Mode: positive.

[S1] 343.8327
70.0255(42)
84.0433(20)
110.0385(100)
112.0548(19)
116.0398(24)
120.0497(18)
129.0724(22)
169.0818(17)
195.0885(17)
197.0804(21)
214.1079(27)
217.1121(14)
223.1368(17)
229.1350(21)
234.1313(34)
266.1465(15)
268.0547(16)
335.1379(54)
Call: Formula: undetermined. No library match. Retention time: 4.3 min.

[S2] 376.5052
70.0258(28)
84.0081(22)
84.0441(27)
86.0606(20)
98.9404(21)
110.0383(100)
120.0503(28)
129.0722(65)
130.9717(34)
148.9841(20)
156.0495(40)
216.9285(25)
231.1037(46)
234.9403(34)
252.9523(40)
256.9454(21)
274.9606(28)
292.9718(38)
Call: Reads as inorganic or metal-containing ion. A better scan would help confirm this. (p = 0.78). Retention time: 9.8 min.

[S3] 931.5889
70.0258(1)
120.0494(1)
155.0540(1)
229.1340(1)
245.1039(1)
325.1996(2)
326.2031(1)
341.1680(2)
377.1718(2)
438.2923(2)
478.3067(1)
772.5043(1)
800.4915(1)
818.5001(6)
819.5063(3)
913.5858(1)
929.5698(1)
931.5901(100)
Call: Formula: undetermined. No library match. Retention time: 4.6 min.

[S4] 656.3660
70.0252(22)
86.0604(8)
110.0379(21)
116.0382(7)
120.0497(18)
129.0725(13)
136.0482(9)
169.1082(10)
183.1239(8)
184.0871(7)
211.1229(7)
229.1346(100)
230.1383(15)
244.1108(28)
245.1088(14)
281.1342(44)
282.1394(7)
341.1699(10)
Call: Small ions: 169.1082 C7H13N4O+, 86.0604 C4H8NO+. Formula: undetermined. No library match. Retention time: 4.2 min.

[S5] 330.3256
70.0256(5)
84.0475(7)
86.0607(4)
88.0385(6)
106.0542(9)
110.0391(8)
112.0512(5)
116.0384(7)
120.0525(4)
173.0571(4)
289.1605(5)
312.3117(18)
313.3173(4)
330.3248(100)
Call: Small ions: 88.0385 C3H6NO2+, 86.0607 C4H8NO+. Formula: undetermined. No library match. Retention time: 5.2 min.

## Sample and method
Source: Paenibacillus
Acquired on: impact HD
Study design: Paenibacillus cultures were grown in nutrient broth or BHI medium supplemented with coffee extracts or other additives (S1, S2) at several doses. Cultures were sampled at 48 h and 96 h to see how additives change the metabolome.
Treatment: coffee extract
Material: bacterial culture extract
Time: 48 h
Medium: BHI
Dataset: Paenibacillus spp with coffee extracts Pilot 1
